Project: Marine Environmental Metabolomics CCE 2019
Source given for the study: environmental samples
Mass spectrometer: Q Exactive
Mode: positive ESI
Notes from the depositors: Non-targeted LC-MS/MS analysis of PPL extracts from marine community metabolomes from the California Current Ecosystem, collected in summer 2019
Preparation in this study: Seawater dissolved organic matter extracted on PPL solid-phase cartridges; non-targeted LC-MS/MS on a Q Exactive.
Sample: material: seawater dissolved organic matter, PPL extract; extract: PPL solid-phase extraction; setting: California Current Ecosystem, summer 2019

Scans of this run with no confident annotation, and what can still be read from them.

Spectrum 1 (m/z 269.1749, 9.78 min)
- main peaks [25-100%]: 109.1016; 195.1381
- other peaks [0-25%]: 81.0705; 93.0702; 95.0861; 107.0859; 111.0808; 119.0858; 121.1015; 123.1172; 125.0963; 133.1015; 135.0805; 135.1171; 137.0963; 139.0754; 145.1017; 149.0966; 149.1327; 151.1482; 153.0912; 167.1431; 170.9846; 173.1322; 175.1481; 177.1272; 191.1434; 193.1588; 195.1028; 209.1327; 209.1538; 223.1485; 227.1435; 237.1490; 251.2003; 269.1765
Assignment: C15H25O4+; most likely C15H24O4 as [M+H]+. No structure assigned.
Fragment ions: 269.1765 C15H25O4+ (precursor); 237.1490 C14H21O3+; 209.1538 C13H21O2+; 195.1381 C12H19O2+; 195.1028 C11H15O3+; 193.1588 C13H21O+; 191.1434 C13H19O+; 177.1272 C12H17O+; 175.1481 C13H19+; 173.1322 C13H17+; 167.1431 C11H19O+; 153.0912 C9H13O2+; 151.1482 C11H19+; 149.1327 C11H17+; 149.0966 C10H13O+; 145.1017 C11H13+; 139.0754 C8H11O2+; 137.0963 C9H13O+; 135.1171 C10H15+; 135.0805 C9H11O+; 133.1015 C10H13+; 125.0963 C8H13O+; 123.1172 C9H15+; 121.1015 C9H13+; 119.0858 C9H11+; 111.0808 C7H11O+; 109.1016 C8H13+; 107.0859 C8H11+; 95.0861 C7H11+; 93.0702 C7H9+; 81.0705 C6H9+

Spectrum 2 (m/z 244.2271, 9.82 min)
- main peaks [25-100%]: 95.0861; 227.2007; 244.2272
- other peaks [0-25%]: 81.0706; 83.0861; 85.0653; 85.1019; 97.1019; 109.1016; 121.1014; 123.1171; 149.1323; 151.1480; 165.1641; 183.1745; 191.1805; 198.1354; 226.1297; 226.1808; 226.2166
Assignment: [M+H]+ of C14H29NO2; a weak lead is N-lauroylethanolamine, CCCCCCCCCCCC(=O)NCCO or something close to it.
Possible structures for C14H29NO2 [M+H]+ (probability): N-lauroylethanolamine, CCCCCCCCCCCC(=O)NCCO (0.52); N-(3-hydroxypropyl)undecanamide, CCCCCCCCCCC(=O)NCCCO (0.11); 2-aminoethyl dodecanoate, CCCCCCCCCCCC(=O)OCCN (0.05); not listed (0.32)
Fragment ions: 244.2272 C14H30NO2+ (precursor); 227.2007 C14H27O2+; 226.2166 C14H28NO+; 183.1745 C12H23O+; 123.1171 C9H15+; 109.1016 C8H13+; 97.1019 C7H13+; 95.0861 C7H11+; 85.1019 C6H13+; 83.0861 C6H11+; 81.0706 C6H9+

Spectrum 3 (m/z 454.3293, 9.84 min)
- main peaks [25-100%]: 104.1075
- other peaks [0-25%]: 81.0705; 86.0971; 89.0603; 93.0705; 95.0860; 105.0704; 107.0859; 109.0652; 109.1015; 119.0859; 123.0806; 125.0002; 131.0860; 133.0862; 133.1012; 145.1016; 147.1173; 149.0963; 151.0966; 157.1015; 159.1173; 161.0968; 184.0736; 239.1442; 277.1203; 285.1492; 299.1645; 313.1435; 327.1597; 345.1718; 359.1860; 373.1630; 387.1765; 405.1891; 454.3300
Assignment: Probably LPC O-14:0, C22H48NO6P, as [M+H]+.
Fragment ions: 454.3300 C22H49NO6P+ (precursor); 184.0736 C5H15NO4P+; 125.0002 C2H6O4P+; 104.1075 C5H14NO+; 86.0971 C5H12N+

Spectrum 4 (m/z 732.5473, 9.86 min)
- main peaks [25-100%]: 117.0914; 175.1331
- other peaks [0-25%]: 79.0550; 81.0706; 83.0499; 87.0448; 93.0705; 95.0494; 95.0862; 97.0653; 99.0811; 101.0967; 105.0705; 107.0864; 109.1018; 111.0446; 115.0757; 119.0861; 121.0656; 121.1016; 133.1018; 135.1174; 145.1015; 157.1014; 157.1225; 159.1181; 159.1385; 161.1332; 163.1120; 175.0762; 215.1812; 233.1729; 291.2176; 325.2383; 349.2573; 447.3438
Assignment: [M+NH4]+ of C36H74O13; best candidate, uncertain: PPG (12), CC(O)COC(C)COC(C)COC(C)COC(C)COC(C)COC(C)COC(C)COC(C)COC(C)COC(C)COC(C)CO.
Possible structures for C36H74O13 [M+NH4]+ (probability): PPG (12), CC(O)COC(C)COC(C)COC(C)COC(C)COC(C)COC(C)COC(C)COC(C)COC(C)COC(C)COC(C)CO (0.66); OCCCOCCCOCCCOCCCOCCCOCCCOCCCOCCCOCCCOCCCOCCCOCCCO (0.05); not listed (0.29)
Fragment ions: 175.1331 C9H19O3+; 117.0914 C6H13O2+; 115.0757 C6H11O2+; 99.0811 C6H11O+; 97.0653 C6H9O+; 95.0862 C7H11+; 93.0705 C7H9+; 81.0706 C6H9+

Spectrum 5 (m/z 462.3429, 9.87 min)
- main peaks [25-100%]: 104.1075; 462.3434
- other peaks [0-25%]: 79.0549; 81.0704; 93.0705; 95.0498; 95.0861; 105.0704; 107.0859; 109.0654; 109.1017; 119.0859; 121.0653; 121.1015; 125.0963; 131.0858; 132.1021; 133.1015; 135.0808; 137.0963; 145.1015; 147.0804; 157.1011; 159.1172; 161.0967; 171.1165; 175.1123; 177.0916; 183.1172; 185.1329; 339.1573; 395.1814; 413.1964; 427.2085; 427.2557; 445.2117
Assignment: [M+H]+ of C24H47NO7; a weak lead is LDGCC 14:0, CCCCCCCCCCCCCC(=O)OCC(O)COC(OCC[N+](C)(C)C)C(=O)[O-] or something close to it.
Possible structures for C24H47NO7 [M+H]+ (probability): LDGCC 14:0, CCCCCCCCCCCCCC(=O)OCC(O)COC(OCC[N+](C)(C)C)C(=O)[O-] (0.42); not listed (0.58)
Fragment ions: 462.3434 C24H48NO7+ (precursor); 185.1329 C14H17+; 183.1172 C14H15+; 177.0916 C11H13O2+; 175.1123 C12H15O+; 171.1165 C13H15+; 161.0967 C11H13O+; 159.1172 C12H15+; 157.1011 C12H13+; 147.0804 C10H11O+; 145.1015 C11H13+; 137.0963 C9H13O+; 135.0808 C9H11O+; 133.1015 C10H13+; 132.1021 C6H14NO2+; 131.0858 C10H11+; 125.0963 C8H13O+; 121.1015 C9H13+; 121.0653 C8H9O+; 119.0859 C9H11+; 109.1017 C8H13+; 109.0654 C7H9O+; 107.0859 C8H11+; 105.0704 C8H9+; 104.1075 C5H14NO+; 95.0861 C7H11+; 95.0498 C6H7O+; 93.0705 C7H9+; 81.0704 C6H9+; 79.0549 C6H7+

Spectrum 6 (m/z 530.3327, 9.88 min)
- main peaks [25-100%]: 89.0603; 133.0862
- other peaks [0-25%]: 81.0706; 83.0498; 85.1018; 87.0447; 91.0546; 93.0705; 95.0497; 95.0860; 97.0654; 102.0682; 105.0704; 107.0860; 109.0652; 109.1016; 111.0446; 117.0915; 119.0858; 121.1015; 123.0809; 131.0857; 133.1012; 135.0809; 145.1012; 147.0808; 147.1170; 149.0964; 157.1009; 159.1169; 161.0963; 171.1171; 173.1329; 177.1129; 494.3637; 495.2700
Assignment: Best ion formula, uncertain: C27H48NO9+.
Fragment ions: 177.1129 C8H17O4+; 173.1329 C13H17+; 171.1171 C13H15+; 161.0963 C11H13O+; 159.1169 C12H15+; 157.1009 C12H13+; 149.0964 C10H13O+; 147.1170 C11H15+; 147.0808 C10H11O+; 145.1012 C11H13+; 135.0809 C9H11O+; 133.1012 C10H13+; 133.0862 C6H13O3+; 131.0857 C10H11+; 123.0809 C8H11O+; 121.1015 C9H13+; 119.0858 C9H11+; 117.0915 C6H13O2+; 111.0446 C6H7O2+; 109.1016 C8H13+; 109.0652 C7H9O+; 107.0860 C8H11+; 105.0704 C8H9+; 97.0654 C6H9O+; 95.0860 C7H11+; 95.0497 C6H7O+; 93.0705 C7H9+; 91.0546 C7H7+; 89.0603 C4H9O2+; 87.0447 C4H7O2+; 85.1018 C6H13+; 83.0498 C5H7O+; 81.0706 C6H9+

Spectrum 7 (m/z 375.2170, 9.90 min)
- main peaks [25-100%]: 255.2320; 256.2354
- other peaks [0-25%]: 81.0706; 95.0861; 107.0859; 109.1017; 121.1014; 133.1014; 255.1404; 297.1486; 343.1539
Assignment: Best ion formula, uncertain: C22H31O5+. Some main peaks are unassigned, so the spectrum may be mixed.

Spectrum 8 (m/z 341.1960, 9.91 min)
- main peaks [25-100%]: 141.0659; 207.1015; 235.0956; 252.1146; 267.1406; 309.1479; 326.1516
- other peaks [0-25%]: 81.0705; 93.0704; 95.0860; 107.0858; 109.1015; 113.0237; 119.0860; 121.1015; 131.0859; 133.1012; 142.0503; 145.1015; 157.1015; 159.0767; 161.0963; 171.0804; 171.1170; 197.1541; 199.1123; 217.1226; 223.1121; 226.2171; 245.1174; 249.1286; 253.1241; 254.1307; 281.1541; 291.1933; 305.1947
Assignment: Composition C18H29O6+; not identified further. This scan alone may not settle the call.
